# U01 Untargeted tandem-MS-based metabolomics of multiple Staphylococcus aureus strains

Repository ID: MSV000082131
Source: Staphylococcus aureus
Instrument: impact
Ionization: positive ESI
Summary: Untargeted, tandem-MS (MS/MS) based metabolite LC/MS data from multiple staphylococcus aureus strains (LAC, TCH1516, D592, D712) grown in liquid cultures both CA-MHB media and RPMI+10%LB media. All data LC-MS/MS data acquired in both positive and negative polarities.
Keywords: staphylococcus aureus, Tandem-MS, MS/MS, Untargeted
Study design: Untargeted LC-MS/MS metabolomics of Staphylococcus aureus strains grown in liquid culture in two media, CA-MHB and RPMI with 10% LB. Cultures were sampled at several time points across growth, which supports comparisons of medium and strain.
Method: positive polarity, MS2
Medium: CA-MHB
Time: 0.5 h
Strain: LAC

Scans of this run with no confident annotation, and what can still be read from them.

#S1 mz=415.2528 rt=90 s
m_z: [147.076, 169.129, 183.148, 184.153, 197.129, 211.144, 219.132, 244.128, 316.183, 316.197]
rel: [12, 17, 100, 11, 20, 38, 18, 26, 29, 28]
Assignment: C19H35N4O6+; most likely C19H34N4O6 as [M+H]+. No structure assigned. Class: Polypeptides. Confidence 0.89.
Assigned peaks: 147.076 = C5H11N2O3+; 183.148 = C10H19N2O+; 197.129 = C10H17N2O2+; 211.144 = C11H19N2O2+; 219.132 = C9H19N2O4+; 244.128 = C10H18N3O4+; 316.183 = C14H26N3O5+ (C5H9NO lost)

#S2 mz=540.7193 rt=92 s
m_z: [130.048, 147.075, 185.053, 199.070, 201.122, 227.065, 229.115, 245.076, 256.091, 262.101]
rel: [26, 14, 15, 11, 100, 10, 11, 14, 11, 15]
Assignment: Fragments with one fitting formula: 147.075 C5H11N2O3+.

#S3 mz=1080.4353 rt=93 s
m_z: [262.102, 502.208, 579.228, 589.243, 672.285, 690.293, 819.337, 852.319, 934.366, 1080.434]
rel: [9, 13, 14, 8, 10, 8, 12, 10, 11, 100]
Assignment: Unassigned.

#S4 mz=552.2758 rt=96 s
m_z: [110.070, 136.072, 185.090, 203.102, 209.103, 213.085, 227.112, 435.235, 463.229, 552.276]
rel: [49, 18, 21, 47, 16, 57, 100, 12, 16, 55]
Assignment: C24H38N7O8+; most likely C24H37N7O8 as [M+H]+. No structure assigned. Confidence 0.75.
Assigned peaks: 110.070 = C5H8N3+; 209.103 = C9H13N4O2+; 213.085 = C9H13N2O4+; 435.235 = C20H31N6O5+; 463.229 = C21H31N6O6+ (C3H7NO2 lost); 552.276 = C24H38N7O8+ precursor

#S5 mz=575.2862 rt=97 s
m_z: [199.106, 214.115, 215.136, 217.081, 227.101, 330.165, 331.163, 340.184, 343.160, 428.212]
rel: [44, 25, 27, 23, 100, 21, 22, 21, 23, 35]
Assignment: Tentatively NC(=O)CCC(NC(=O)C1CCCN1C(=O)C1CCCN1C(=O)C(N)Cc1ccccc1)C(=O)NC(CO)C(=O)O or a related isomer (C27H38N6O8, [M+H]+). A better scan would help confirm this. Confidence 0.54.
Assigned peaks: 199.106 = C9H15N2O3+; 330.165 = C14H24N3O6+; 331.163 = C18H23N2O4+; 340.184 = C16H26N3O5+; 343.160 = C14H23N4O6+; 428.212 = C18H30N5O7+
Candidates for C27H38N6O8 [M+H]+, with the chance of each: 54% NC(=O)CCC(NC(=O)C1CCCN1C(=O)C1CCCN1C(=O)C(N)Cc1ccccc1)C(=O)NC(CO)C(=O)O; 46% not listed

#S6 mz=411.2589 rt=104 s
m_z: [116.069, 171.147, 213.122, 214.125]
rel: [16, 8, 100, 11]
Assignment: [M+H]+ of C20H34N4O5; probably CC(C)C(N)C(=O)NC(C(=O)N1CCCC1C(=O)N1CCCC1C(=O)O)C(C)C or a near isomer. Class: Polypeptides. Confidence 0.78.
Assigned peaks: 171.147 = C9H19N2O+; 213.122 = C10H17N2O3+
Candidates for C20H34N4O5 [M+H]+, with the chance of each: 78% CC(C)C(N)C(=O)NC(C(=O)N1CCCC1C(=O)N1CCCC1C(=O)O)C(C)C; 22% not listed

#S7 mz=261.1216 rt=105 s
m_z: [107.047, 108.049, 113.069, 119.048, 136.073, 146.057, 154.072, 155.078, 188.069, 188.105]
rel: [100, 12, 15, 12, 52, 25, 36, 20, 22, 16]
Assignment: The ion is C14H17N2O3+. A better scan would help confirm this. Some main peaks are unassigned, so the spectrum may be mixed.

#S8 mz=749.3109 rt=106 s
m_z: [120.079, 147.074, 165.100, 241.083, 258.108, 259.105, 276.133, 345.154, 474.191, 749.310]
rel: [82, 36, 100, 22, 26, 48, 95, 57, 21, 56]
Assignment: Best ion formula, uncertain: C32H45N8O13+. Confidence 0.59.
Assigned peaks: 120.079 = C8H10N+; 165.100 = C9H13N2O+; 276.133 = C14H18N3O3+; 749.310 = C32H45N8O13+ precursor
Candidates for C32H44N8O13 [M+H]+, with the chance of each: 12% C=C(NC(=O)C(CCC(N)=O)NC(=O)C(N)Cc1ccccc1)C(=O)NC(CCC(=O)O)C(=O)NC(CCC(=O)O)C(=O)NC(CCC(N)=O)C(=O)O (in silico); 88% not listed

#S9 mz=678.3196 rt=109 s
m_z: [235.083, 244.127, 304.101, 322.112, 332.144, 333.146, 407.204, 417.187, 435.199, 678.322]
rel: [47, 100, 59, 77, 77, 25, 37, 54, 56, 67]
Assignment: Best ion formula, uncertain: C29H44N9O10+. Confidence 0.51.

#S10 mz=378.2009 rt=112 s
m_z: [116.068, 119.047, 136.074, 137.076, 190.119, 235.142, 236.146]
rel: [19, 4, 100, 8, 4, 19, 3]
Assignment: [M+H]+ of C19H27N3O5; probably Tyr-Val-Pro, CC(C)C(NC(=O)C(N)Cc1ccc(O)cc1)C(=O)N1CCCC1C(=O)O or a near isomer. Class: Carboxylic acids and derivatives. Confidence 0.79.
Assigned peaks: 136.074 = C8H10NO+; 235.142 = C13H19N2O2+
Candidates for C19H27N3O5 [M+H]+, with the chance of each: 79% Tyr-Val-Pro, CC(C)C(NC(=O)C(N)Cc1ccc(O)cc1)C(=O)N1CCCC1C(=O)O; 21% not listed

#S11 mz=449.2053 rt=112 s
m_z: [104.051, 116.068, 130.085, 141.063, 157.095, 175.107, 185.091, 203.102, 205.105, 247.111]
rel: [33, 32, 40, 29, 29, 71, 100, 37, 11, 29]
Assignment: Tentatively CSCCC(NC(=O)C(NC(=O)C(N)C(C)O)C(C)O)C(=O)N1CCCC1C(=O)O or a related isomer (C18H32N4O7S, [M+H]+). Class: Carboxylic acids and derivatives. Confidence 0.59.
Assigned peaks: 104.051 = C4H10NS+; 130.085 = C6H12NO2+; 175.107 = C7H15N2O3+; 185.091 = C8H13N2O3+; 203.102 = C8H15N2O4+; 247.111 = C10H19N2O3S+
Candidates for C18H32N4O7S [M+H]+, with the chance of each: 59% CSCCC(NC(=O)C(NC(=O)C(N)C(C)O)C(C)O)C(=O)N1CCCC1C(=O)O; 41% not listed

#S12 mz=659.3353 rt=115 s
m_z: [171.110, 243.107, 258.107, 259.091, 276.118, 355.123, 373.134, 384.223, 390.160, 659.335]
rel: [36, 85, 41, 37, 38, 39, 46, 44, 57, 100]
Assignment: C27H47N8O11+; most likely C27H46N8O11 as [M+H]+. No structure assigned. Confidence 0.89.
Assigned peaks: 373.134 = C14H21N4O8+; 390.160 = C14H24N5O8+; 659.335 = C27H47N8O11+ precursor
Candidates for C27H46N8O11 [M+H]+, with the chance of each: 16% CCC(C)C(N)C(=O)NCC(=O)NC(C(=O)NC(CC(N)=O)C(=O)NC(CCC(N)=O)C(=O)NC(CCC(=O)O)C(=O)O)C(C)C (in silico); 84% not listed

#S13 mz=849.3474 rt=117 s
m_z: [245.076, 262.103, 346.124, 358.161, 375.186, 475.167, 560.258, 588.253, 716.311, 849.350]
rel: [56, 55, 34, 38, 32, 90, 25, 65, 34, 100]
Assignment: Best ion formula, uncertain: C33H53N8O18+. Confidence 0.67.

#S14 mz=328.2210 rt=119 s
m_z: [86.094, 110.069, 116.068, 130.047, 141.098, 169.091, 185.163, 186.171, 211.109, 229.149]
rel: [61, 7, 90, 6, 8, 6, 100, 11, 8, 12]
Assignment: The ion is C16H30N3O4+. A better scan would help confirm this. Some main peaks are unassigned, so the spectrum may be mixed.

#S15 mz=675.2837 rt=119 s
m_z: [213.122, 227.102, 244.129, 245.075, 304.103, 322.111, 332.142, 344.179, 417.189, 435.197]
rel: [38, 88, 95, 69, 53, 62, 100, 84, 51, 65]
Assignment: C27H43N6O14+; most likely C27H42N6O14 as [M+H]+. No structure assigned. Class: Polypeptides. Confidence 0.89.
Assigned peaks: 213.122 = C10H17N2O3+; 244.129 = C10H18N3O4+

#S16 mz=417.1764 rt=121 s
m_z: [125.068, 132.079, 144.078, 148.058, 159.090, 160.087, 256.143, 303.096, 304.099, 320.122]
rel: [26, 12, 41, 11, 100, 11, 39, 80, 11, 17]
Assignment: [M+H]+ of C20H24N4O6; probably O=C(O)CC(NC(=O)C(Cc1c[nH]c2ccccc12)NC(=O)C1CCCN1)C(=O)O or a near isomer. Confidence 0.73.
Assigned peaks: 159.090 = C10H11N2+; 256.143 = C15H18N3O+; 303.096 = C15H15N2O5+; 320.122 = C15H18N3O5+ (C5H7NO lost)
Candidates for C20H24N4O6 [M+H]+, with the chance of each: 73% O=C(O)CC(NC(=O)C(Cc1c[nH]c2ccccc12)NC(=O)C1CCCN1)C(=O)O; 27% not listed

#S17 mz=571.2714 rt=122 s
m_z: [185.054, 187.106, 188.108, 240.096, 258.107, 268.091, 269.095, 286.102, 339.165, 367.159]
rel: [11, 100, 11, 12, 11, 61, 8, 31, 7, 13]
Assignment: C24H39N6O10+; most likely C24H38N6O10 as [M+H]+. No structure assigned. Confidence 0.81.
Assigned peaks: 185.054 = C7H9N2O4+; 187.106 = C8H15N2O3+; 240.096 = C10H14N3O4+; 258.107 = C10H16N3O5+; 268.091 = C11H14N3O5+; 286.102 = C11H16N3O6+

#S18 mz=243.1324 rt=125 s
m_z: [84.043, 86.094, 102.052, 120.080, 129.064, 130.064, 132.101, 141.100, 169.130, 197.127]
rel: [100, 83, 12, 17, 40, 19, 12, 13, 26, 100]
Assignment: C11H19N2O4+; most likely C11H18N2O4 as [M+H]+. No structure assigned. A better scan would help confirm this. Confidence 0.81.
Assigned peaks: 84.043 = C4H6NO+; 120.080 = C8H10N+; 129.064 = C5H9N2O2+; 130.064 = C9H8N+; 132.101 = C6H14NO2+; 197.127 = C10H17N2O2+ (CH2O2 lost)

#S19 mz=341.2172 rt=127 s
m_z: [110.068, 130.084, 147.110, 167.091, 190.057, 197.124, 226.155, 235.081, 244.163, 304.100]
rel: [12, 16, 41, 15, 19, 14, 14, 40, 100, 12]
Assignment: C16H29N4O4+; most likely C16H28N4O4 as [M+H]+. No structure assigned. A better scan would help confirm this. Confidence 0.77.
Assigned peaks: 167.091 = C7H11N4O+; 197.124 = C5H17N4O4+; 244.163 = C11H22N3O3+ (C5H7NO lost)
Candidates for C16H28N4O4 [M+H]+, with the chance of each: 14% prolylprolyllysine, NCCCCC(NC(=O)C1CCCN1C(=O)C1CCCN1)C(=O)O; 86% not listed

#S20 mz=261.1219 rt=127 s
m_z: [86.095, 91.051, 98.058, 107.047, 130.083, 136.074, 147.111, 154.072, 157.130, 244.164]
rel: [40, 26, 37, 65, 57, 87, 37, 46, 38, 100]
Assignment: Best ion formula, uncertain: C14H17N2O3+. Some main peaks are unassigned, so the spectrum may be mixed.

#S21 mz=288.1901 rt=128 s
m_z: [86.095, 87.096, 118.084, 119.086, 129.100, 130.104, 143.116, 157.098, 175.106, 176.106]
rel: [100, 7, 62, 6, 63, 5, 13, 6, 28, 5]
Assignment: Tentatively Ile-Gly-Val, CCC(C)C(N)C(=O)NCC(=O)NC(C(=O)O)C(C)C or a related isomer (C13H25N3O4, [M+H]+). Class: Polypeptides. Confidence 0.54.
Assigned peaks: 86.095 = C5H12N+; 129.100 = C6H13N2O+; 175.106 = C7H15N2O3+; 176.106 = C11H14NO+
Candidates for C13H25N3O4 [M+H]+, with the chance of each: 54% Ile-Gly-Val, CCC(C)C(N)C(=O)NCC(=O)NC(C(=O)O)C(C)C; 6% Leu-Gly-Val, CC(C)CC(N)C(=O)NCC(=O)NC(C(=O)O)C(C)C; 40% not listed

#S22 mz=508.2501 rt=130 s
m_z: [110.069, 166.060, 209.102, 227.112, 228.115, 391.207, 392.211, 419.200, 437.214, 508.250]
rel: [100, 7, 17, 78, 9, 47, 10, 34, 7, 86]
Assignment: C22H34N7O7+; most likely C22H33N7O7 as [M+H]+. No structure assigned. Class: Polypeptides. Confidence 0.91.
Assigned peaks: 166.060 = C7H8N3O2+; 391.207 = C18H27N6O4+; 419.200 = C19H27N6O5+ (C3H7NO2 lost); 437.214 = C19H29N6O6+ (C3H5NO lost); 508.250 = C22H34N7O7+ precursor
Candidates for C22H33N7O7 [M+H]+, with the chance of each: 21% CCC(C)C(NC(=O)CNC(=O)C1CCC(=O)N1)C(=O)NC(Cc1cnc[nH]1)C(=O)NC(C)C(=O)O (in silico); 79% not listed

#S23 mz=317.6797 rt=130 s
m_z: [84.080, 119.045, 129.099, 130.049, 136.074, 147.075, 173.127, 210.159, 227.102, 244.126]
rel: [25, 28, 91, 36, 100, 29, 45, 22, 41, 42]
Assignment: Fragments with one fitting formula: 84.080 C5H10N+. Often a marker: 84.080 (lysine or pipecolate immonium); isomers are possible.

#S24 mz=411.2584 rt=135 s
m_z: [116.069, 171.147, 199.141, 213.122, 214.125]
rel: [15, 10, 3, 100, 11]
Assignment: [M+H]+ of C20H34N4O5; probably CC(C)C(N)C(=O)NC(C(=O)N1CCCC1C(=O)N1CCCC1C(=O)O)C(C)C or a near isomer. Class: Polypeptides. Confidence 0.78.
Assigned peaks: 213.122 = C10H17N2O3+
Candidates for C20H34N4O5 [M+H]+, with the chance of each: 78% CC(C)C(N)C(=O)NC(C(=O)N1CCCC1C(=O)N1CCCC1C(=O)O)C(C)C; 22% not listed

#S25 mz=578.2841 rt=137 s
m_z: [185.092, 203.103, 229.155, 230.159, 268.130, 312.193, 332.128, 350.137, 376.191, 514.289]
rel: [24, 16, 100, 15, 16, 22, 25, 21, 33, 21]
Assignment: C24H44N5O9S+; most likely C24H43N5O9S as [M+H]+. No structure assigned. Confidence 0.87.
Assigned peaks: 185.092 = C8H13N2O3+; 203.103 = C8H15N2O4+; 332.128 = C13H22N3O5S+; 350.137 = C13H24N3O6S+

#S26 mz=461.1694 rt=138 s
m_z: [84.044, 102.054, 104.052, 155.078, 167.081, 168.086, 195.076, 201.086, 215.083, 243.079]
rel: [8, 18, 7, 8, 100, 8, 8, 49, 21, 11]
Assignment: Best ion formula, uncertain: C18H29N4O8S+. Confidence 0.85.
Assigned peaks: 84.044 = C4H6NO+; 102.054 = C4H8NO2+; 104.052 = C4H10NS+; 167.081 = C8H11N2O2+; 195.076 = C9H11N2O3+; 201.086 = C8H13N2O4+

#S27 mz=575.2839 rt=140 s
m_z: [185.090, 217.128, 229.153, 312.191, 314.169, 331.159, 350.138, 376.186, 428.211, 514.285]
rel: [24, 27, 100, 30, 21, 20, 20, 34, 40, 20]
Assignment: Tentatively NC(=O)CCC(NC(=O)C1CCCN1C(=O)C1CCCN1C(=O)C(N)Cc1ccccc1)C(=O)NC(CO)C(=O)O or a related isomer (C27H38N6O8, [M+H]+). Class: Polypeptides. Confidence 0.56.
Assigned peaks: 185.090 = C8H13N2O3+; 217.128 = C8H17N4O3+; 229.153 = C11H21N2O3+; 312.191 = C15H26N3O4+; 314.169 = C14H24N3O5+; 331.159 = C13H23N4O6+; 350.138 = C21H20NO4+; 428.211 = C18H30N5O7+
Candidates for C27H38N6O8 [M+H]+, with the chance of each: 56% NC(=O)CCC(NC(=O)C1CCCN1C(=O)C1CCCN1C(=O)C(N)Cc1ccccc1)C(=O)NC(CO)C(=O)O; 44% not listed

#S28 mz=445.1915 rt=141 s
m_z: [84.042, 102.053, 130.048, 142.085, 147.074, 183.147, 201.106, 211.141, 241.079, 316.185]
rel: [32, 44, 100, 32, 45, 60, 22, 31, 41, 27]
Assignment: Fragments with one fitting formula: 102.053 C4H8NO2+.

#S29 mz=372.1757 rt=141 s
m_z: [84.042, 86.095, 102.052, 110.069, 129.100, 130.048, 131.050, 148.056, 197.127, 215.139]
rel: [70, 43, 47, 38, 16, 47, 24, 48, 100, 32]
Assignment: Best ion formula, uncertain: C16H26N3O7+. A better scan would help confirm this.

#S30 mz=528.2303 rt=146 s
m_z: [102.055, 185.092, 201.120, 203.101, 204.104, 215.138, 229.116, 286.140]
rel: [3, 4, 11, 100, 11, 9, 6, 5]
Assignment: Best ion formula, uncertain: C22H34N5O10+. Confidence 0.73.
Assigned peaks: 185.092 = C8H13N2O3+; 203.101 = C8H15N2O4+; 215.138 = C10H19N2O3+

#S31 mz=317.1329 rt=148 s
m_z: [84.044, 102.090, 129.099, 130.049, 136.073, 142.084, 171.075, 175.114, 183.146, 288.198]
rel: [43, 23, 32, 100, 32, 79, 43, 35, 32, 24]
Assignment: C13H21N2O7+; most likely C13H20N2O7 as [M+H]+. No structure assigned. Class: Carboxylic acids and derivatives. A better scan would help confirm this. Confidence 0.90.
Assigned peaks: 84.044 = C4H6NO+; 102.090 = C5H12NO+; 130.049 = C5H8NO3+; 171.075 = C7H11N2O3+

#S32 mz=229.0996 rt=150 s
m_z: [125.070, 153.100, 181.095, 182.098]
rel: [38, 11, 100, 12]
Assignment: Tentatively cyclo(methionylpropyl), CSCCC1NC(=O)C2CCCN2C1=O or a related isomer (C10H16N2O2S, [M+H]+). Confidence 0.60.
Assigned peaks: 125.070 = C6H9N2O+; 153.100 = C8H13N2O+ (C2H4OS lost); 181.095 = C9H13N2O2+ (CH4S lost)
Candidates for C10H16N2O2S [M+H]+, with the chance of each: 60% cyclo(methionylpropyl), CSCCC1NC(=O)C2CCCN2C1=O; 40% not listed

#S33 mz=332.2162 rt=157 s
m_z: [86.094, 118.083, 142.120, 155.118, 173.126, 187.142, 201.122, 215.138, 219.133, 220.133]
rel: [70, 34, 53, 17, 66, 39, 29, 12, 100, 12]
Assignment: C15H30N3O5+; most likely C15H29N3O5 as [M+H]+. No structure assigned.

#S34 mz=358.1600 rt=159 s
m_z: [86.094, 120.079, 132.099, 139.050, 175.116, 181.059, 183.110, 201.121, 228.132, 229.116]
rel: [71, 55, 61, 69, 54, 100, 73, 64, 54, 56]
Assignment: Best ion formula, uncertain: C15H24N3O7+. Confidence 0.76.
Assigned peaks: 139.050 = C6H7N2O2+; 181.059 = C8H9N2O3+; 201.121 = C9H17N2O3+; 228.132 = C10H18N3O3+; 229.116 = C10H17N2O4+
